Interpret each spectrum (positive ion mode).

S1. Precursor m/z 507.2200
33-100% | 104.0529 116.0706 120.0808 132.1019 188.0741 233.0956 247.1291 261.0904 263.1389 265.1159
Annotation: Fragments with one fitting formula: 132.1019 C6H14NO2+, 120.0808 C8H10N+, 116.0706 C5H10NO2+. Often a marker: 120.0808 (phenylalanine immonium); isomers are possible. Formula: undetermined. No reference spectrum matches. It comes off at 119 s.

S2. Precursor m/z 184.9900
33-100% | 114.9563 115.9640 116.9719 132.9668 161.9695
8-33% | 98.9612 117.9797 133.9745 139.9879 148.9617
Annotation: Reads as inorganic or metal-containing ion. It comes off at 464 s.

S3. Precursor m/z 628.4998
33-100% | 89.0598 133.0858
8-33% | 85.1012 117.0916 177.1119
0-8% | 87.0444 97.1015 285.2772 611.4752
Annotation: Tentatively CCCCCCCCCCCCCCOCCOCCOCCOCCOCCOCCOCCOCCOCCO or a related isomer (C32H66O10, [M+NH4]+). Class: Organooxygen compounds. It comes off at 341 s.
Ranked candidates for C32H66O10 [M+NH4]+: CCCCCCCCCCCCCCOCCOCCOCCOCCOCCOCCOCCOCCOCCO 0.69 | not listed 0.31
Peak assignments: 85.1012: C6H13+ | 87.0444: C4H7O2+ | 89.0598: C4H9O2+ | 117.0916: C6H13O2+ | 133.0858: C6H13O3+ | 177.1119: C8H17O4+ | 611.4752: C32H67O10+ loss of NH3

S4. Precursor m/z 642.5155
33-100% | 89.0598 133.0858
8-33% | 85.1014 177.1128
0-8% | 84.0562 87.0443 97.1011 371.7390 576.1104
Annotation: Ion C33H72NO10+, likely [M+NH4]+ of C33H68O10; structure open. It comes off at 347 s.
Ranked candidates for C33H68O10 [M+NH4]+: CCCCCCCCCCCCCCCOCCOCCOCCOCCOCCOCCOCCOCCOCCO 0.46 | CCCCCCCCCCCCCC(C)OCCOCCOCCOCCOCCOCCOCCOCCOCCO (in silico) 0.03 | not listed 0.51
Peak assignments: 85.1014: C6H13+ | 87.0443: C4H7O2+ | 89.0598: C4H9O2+ | 97.1011: C7H13+ | 133.0858: C6H13O3+ | 177.1128: C8H17O4+

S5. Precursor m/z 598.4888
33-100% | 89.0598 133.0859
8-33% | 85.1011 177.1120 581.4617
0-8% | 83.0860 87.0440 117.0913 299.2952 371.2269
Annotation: Tentatively CCCCCCCCCCCCCCCOCCOCCOCCOCCOCCOCCOCCOCCO or a related isomer (C31H64O9, [M+NH4]+). Class: Organooxygen compounds. It comes off at 347 s.
Ranked candidates for C31H64O9 [M+NH4]+: CCCCCCCCCCCCCCCOCCOCCOCCOCCOCCOCCOCCOCCO 0.67 | not listed 0.33
Peak assignments: 83.0860: C6H11+ | 85.1011: C6H13+ | 117.0913: C6H13O2+ | 299.2952: C19H39O2+ | 371.2269: C16H35O9+ | 581.4617: C31H65O9+ loss of NH3

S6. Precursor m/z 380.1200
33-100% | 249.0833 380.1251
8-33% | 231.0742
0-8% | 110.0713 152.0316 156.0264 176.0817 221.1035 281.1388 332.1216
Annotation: Formula candidates: C15H18N5O7+, score 0.52. Top candidate: [M+H]+ of C15H17N5O7. If C15H18N5O7+: main product ions: 249.0833 C7H13N4O6+, 221.1035 C10H13N4O2+, 176.0817 C9H10N3O+, 110.0713 C5H8N3+. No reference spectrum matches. It comes off at 102 s.

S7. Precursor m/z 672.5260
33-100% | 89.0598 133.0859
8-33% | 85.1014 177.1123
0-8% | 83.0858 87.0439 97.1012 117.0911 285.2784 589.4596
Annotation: Tentatively CCCCCCCCCCCCCCOCCOCCOCCOCCOCCOCCOCCOCCOCCOCCO or a related isomer (C34H70O11, [M+NH4]+). Class: Organooxygen compounds. It comes off at 340 s.
Ranked candidates for C34H70O11 [M+NH4]+: CCCCCCCCCCCCCCOCCOCCOCCOCCOCCOCCOCCOCCOCCOCCO 0.57 | not listed 0.43
Peak assignments: 85.1014: C6H13+ | 89.0598: C4H9O2+ | 117.0911: C6H13O2+ | 133.0859: C6H13O3+ | 177.1123: C8H17O4+

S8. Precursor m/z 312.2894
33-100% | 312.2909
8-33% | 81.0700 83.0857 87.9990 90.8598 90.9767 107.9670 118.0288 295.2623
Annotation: Composition C19H38NO2+; not identified further. It comes off at 329 s.

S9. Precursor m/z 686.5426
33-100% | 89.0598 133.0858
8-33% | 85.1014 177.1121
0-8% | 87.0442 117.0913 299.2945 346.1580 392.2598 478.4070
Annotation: Tentatively CCCCCCCCCCCCCCCOCCOCCOCCOCCOCCOCCOCCOCCOCCOCCO or a related isomer (C35H72O11, [M+NH4]+). Class: Organooxygen compounds. It comes off at 347 s.
Ranked candidates for C35H72O11 [M+NH4]+: CCCCCCCCCCCCCCCOCCOCCOCCOCCOCCOCCOCCOCCOCCOCCO 0.62 | not listed 0.38
Peak assignments: 85.1014: C6H13+ | 89.0598: C4H9O2+ | 117.0913: C6H13O2+ | 133.0858: C6H13O3+ | 177.1121: C8H17O4+ | 299.2945: C19H39O2+

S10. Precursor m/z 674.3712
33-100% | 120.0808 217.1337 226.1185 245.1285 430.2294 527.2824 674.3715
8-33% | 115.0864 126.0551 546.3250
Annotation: Fragments with one fitting formula: 126.0551 C6H8NO2+, 120.0808 C8H10N+, 115.0864 C5H11N2O+. Often a marker: 120.0808 (phenylalanine immonium); isomers are possible. Formula: undetermined. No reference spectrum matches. It comes off at 135 s.

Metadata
Organisms in the study include: Pseudomonas, Bacillus
Mass spectrometer: Q Exactive
Sample: medium: LB; time: 96 hours
Study: Pseud Bac timecourse
